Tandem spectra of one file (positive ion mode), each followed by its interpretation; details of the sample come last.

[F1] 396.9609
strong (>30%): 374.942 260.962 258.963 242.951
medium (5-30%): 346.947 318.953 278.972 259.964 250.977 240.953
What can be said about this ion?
Reads as inorganic or metal-containing ion. Confidence 0.80. Observed at 1.5 min.

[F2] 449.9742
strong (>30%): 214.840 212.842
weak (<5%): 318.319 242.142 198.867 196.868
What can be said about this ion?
Reads as inorganic or metal-containing ion. Confidence 0.65. Observed at 1.6 min.

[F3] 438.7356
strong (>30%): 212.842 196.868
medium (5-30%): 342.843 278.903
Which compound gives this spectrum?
Reads as inorganic or metal-containing ion. Confidence 0.65. Observed at 1.6 min.

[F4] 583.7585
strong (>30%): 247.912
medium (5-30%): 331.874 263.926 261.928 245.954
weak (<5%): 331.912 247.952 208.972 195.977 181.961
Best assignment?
Reads as inorganic or metal-containing ion. Confidence 0.65. Observed at 1.7 min.

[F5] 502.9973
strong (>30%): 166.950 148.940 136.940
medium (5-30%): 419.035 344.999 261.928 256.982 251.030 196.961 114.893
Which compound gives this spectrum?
Reads as inorganic or metal-containing ion. Confidence 0.65. Observed at 1.7 min.

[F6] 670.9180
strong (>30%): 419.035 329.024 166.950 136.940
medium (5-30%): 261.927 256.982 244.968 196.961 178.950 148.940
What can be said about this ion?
Reads as inorganic or metal-containing ion. Confidence 0.65. Observed at 1.7 min.

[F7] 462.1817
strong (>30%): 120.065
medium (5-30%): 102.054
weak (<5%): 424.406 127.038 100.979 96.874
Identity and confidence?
Fragments with one fitting formula: 120.065 C4H10NO3+, 102.054 C4H8NO2+. Formula candidates: C16H32NO14+ (score 0.77, explains 80%); C29H24N3O3+ (score 0.21, explains 80%). Observed at 1.7 min.

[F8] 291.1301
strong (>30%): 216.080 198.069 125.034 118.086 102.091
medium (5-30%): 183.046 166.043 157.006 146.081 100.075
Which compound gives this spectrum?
Ion formula C10H19N4O6+; adduct and structure open. A better scan would help confirm this. Much of the strong signal is not assigned to this ion. Observed at 1.8 min.

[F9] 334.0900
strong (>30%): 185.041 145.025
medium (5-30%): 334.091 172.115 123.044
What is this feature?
[M+Na]+ of C14H17NO7; a weak lead is Dhurrin, N#CC(OC1OC(CO)C(O)C(O)C1O)c1ccc(O)cc1 or something close to it. Confidence 0.67. Observed at 5.8 min.
Candidates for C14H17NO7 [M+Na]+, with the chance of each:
- 0.67 Dhurrin, N#CC(OC1OC(CO)C(O)C(O)C1O)c1ccc(O)cc1
- 0.05 p-Glucosyloxymandelonitrile, N#CC(O)c1ccc(OC2OC(CO)C(O)C(O)C2O)cc1
- 0.03 N#CC(OC1OC(CO)C(O)C(O)C1O)c1cccc(O)c1
- 0.25 not listed
Peak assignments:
- 123.044 C7H7O2+
- 145.025 C7H6NaO2+
- 185.041 C6H10NaO5+
- 334.091 precursor

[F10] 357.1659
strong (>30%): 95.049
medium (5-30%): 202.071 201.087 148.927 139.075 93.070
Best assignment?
Fragments with one fitting formula: 139.075 C8H11O2+, 95.049 C6H7O+, 93.070 C7H9+. Formula candidates: C16H25N2O7+ (score 0.14, explains 59%). Observed at 7.0 min.

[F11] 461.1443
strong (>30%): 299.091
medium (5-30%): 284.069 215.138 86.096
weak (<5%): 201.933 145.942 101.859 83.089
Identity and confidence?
Precursor loses C6H10O5 to 299.091. Fragments with one fitting formula: 86.096 C5H12N+. Observed at 7.4 min.

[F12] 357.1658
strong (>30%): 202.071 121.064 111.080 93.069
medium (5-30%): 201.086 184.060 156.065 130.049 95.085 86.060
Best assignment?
Tentative composition C16H25N2O7+. Confidence 0.53. Observed at 7.6 min.
Peak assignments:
- 86.060 C4H8NO+
- 93.069 C7H9+
- 95.085 C7H11+
- 111.080 C7H11O+
- 121.064 C8H9O+
- 130.049 C5H8NO3+
- 156.065 C7H10NO3+
- 184.060 C8H10NO4+
- 201.086 C8H13N2O4+
- 202.071 C8H12NO5+

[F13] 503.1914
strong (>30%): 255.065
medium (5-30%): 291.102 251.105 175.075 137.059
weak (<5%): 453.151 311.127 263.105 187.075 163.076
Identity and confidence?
[M+H-H2O]+ of C26H32O11; a weak lead is Dehydrodiconiferyl alcohol 4-O-beta-D-glucopyranoside, COc1cc(C2Oc3c(OC)cc(C=CCO)cc3C2CO)ccc1OC1OC(CO)C(O)C(O)C1O or something close to it. Confidence 0.59. Observed at 8.3 min.
Candidates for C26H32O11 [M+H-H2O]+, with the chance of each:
- 0.33 Dehydrodiconiferyl alcohol 4-O-beta-D-glucopyranoside, COc1cc(C2Oc3c(OC)cc(C=CCO)cc3C2CO)ccc1OC1OC(CO)C(O)C(O)C1O
- 0.67 not listed
Peak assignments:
- 137.059 C8H9O2+
- 175.075 C11H11O2+
- 187.075 C12H11O2+
- 251.105 C17H15O2+
- 255.065 C15H11O4+

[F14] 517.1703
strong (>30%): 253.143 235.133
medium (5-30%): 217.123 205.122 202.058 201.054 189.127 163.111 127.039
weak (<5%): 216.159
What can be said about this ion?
Ion formula C26H29O11+; adduct and structure open. A better scan would help confirm this. Confidence 0.94. Observed at 9.6 min.
Candidates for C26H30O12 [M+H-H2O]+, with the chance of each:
- 0.16 Aegineoside, COc1cc(C2Oc3c(OC)cc(C=CC(=O)O)cc3C2CO)ccc1OC1OC(CO)C(O)C(O)C1O
- 0.84 not listed
Peak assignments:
- 127.039 C6H7O3+
- 163.111 C11H15O+
- 189.127 C13H17O+
- 201.054 C12H9O3+
- 205.122 C13H17O2+
- 235.133 C14H19O3+
- 253.143 C14H21O4+

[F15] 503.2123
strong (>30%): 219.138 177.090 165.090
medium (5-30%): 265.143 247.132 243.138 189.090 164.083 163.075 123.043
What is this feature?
Tentative composition C23H35O12+. Confidence 0.66. Observed at 9.7 min.
Peak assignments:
- 123.043 C7H7O2+
- 163.075 C10H11O2+
- 165.090 C10H13O2+
- 177.090 C11H13O2+
- 189.090 C12H13O2+
- 219.138 C14H19O2+
- 247.132 C15H19O3+
- 265.143 C15H21O4+

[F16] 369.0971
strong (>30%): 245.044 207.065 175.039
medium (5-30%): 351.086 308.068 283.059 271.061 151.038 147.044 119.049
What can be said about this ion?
C20H17O7+; most likely C20H16O7 as [M+H]+. No structure assigned. Confidence 0.76. Observed at 10.0 min.
Peak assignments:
- 119.049 C8H7O+
- 147.044 C9H7O2+
- 151.038 C8H7O3+
- 175.039 C10H7O3+
- 207.065 C11H11O4+
- 245.044 C13H9O5+
- 283.059 C16H11O5+ (C4H6O2 lost)
- 351.086 C20H15O6+ (H2O lost)

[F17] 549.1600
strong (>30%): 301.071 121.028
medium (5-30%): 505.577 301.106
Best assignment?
Tentative composition C26H29O13+. Confidence 0.59. Observed at 10.1 min.
Peak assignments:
- 121.028 C7H5O2+
- 301.106 C17H17O5+

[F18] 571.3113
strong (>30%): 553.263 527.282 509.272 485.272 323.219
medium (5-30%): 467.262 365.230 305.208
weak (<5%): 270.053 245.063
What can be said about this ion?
Tentative composition C29H47O11+. Another ion of the same compound would help confirm this. Confidence 0.89. Observed at 10.4 min.
Peak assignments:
- 365.230 C21H33O5+
- 467.262 C25H39O8+
- 485.272 C25H41O9+ (C4H6O2 lost)
- 509.272 C27H41O9+ (C2H6O2 lost)
- 527.282 C27H43O10+ (C2H4O lost)

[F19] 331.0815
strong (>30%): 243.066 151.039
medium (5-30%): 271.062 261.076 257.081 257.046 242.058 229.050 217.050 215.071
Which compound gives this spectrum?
Ion formula C17H15O7+; adduct and structure open. A better scan would help confirm this. Observed at 10.5 min.

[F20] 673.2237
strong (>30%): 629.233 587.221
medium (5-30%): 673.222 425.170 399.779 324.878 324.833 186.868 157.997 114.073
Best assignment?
Tentative composition C32H42KO13+. Another ion of the same compound would help confirm this. Confidence 0.66. Observed at 10.5 min.
Peak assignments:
- 425.170 C23H30KO5+
- 587.221 C29H40KO10+ (C3H2O3 lost)
- 629.233 C31H42KO11+ (CO2 lost)
- 673.222 precursor

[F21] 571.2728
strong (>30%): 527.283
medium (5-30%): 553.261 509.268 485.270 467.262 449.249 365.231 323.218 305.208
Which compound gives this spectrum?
Tentative composition C26H44NaO12+. Observed at 10.6 min.

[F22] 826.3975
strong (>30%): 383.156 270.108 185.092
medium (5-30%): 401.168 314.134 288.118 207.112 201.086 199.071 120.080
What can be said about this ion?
Fragments with one fitting formula: 120.080 C8H10N+. Observed at 11.0 min.

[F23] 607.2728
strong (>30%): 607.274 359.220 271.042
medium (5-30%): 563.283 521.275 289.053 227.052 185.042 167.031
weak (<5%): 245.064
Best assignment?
C29H44NaO12+; most likely C29H44O12 as [M+Na]+. No structure assigned. Observed at 11.4 min.

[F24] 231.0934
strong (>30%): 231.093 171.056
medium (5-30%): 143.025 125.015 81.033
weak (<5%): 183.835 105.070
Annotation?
Tentative composition C14H16OP+. Much of the strong signal is not assigned to this ion. Observed at 11.6 min.

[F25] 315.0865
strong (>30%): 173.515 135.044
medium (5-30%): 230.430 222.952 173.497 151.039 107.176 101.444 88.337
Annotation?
C17H15O6+; most likely C17H14O6 as [M+H]+. No structure assigned. Confidence 0.77. Observed at 12.0 min.
Candidates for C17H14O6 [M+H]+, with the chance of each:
- 0.07 CC(=O)Oc1cc2c(cc1Cc1ccc3c(c1)OCO3)OCO2
- 0.04 Cc1cccc(C(=O)OCC(=O)c2ccc3c(c2)OCO3)c1O
- 0.89 not listed
Peak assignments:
- 135.044 C8H7O2+
- 151.039 C8H7O3+

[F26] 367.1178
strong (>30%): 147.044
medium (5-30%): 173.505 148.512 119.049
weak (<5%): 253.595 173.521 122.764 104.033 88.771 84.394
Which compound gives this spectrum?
Ion formula C21H19O6+; adduct and structure open. Confidence 0.91. Observed at 12.0 min.
Peak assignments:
- 119.049 C8H7O+
- 147.044 C9H7O2+

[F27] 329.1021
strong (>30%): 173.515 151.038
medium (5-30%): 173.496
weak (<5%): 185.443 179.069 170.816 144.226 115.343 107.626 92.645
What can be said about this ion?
Ion formula C18H17O6+; adduct and structure open. Confidence 0.91. Observed at 12.2 min.
Peak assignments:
- 151.038 C8H7O3+
- 179.069 C10H11O3+

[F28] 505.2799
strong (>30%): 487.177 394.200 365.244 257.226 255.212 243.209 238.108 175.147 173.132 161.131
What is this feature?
Tentative composition C28H41O8+. Observed at 12.2 min.

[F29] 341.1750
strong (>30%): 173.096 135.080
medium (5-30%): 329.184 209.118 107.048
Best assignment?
Tentative composition C21H25O4+. Confidence 0.87. Observed at 12.8 min.
Candidates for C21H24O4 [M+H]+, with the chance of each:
- 0.14 Bisphenol A diglycidyl ether, CC(C)(c1ccc(OCC2CO2)cc1)c1ccc(OCC2CO2)cc1
- 0.86 not listed
Peak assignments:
- 107.048 C7H7O+
- 135.080 C9H11O+
- 173.096 C12H13O+

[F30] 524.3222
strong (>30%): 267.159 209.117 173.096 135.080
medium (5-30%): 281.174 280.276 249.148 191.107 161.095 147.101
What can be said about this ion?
Fragments with one fitting formula: 161.095 C11H13O+, 147.101 C7H15O3+, 135.080 C9H11O+. Observed at 13.3 min.

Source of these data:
Species: Sorghum bicolor
Acquired on: Orbitrap Fusion
Material: root
Method: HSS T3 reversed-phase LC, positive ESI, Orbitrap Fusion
Strain: accession PI29
Title: Sorghum Root Metabolomics
